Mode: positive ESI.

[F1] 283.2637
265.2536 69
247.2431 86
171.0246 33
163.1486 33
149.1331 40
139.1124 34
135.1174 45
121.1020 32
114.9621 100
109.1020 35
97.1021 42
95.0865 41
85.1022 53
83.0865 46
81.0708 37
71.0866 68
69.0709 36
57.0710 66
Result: Small ions: 139.1124 C9H15O+, 109.1020 C8H13+, 97.1021 C7H13+, 95.0865 C7H11+, 85.1022 C6H13+, 83.0865 C6H11+, 81.0708 C6H9+. Observed at 40.4 min.

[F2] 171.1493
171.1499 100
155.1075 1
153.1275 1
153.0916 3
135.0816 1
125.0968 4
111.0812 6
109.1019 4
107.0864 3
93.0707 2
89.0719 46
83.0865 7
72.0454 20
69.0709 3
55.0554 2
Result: Small ions: 125.0968 C8H13O+, 111.0812 C7H11O+, 109.1019 C8H13+, 89.0719 C3H9N2O+, 83.0865 C6H11+, 72.0454 C3H6NO+, 69.0709 C5H9+. Observed at 40.4 min.

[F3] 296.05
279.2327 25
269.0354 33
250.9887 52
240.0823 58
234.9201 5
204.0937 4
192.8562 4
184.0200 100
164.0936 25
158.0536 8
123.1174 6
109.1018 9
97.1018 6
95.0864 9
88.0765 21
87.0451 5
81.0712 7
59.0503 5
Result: Small ions: 95.0864 C7H11+, 88.0765 C4H10NO+. Observed at 40.4 min.

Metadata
Sample origin: Avena barbata
Instrument: Q Exactive
Preparation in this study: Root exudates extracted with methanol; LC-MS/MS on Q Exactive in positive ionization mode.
Time: 12 weeks
Extract: methanol
Setting: hydroponic culture
Material: root exudate
Method: positive mode, MS/MS, Q Exactive
Study: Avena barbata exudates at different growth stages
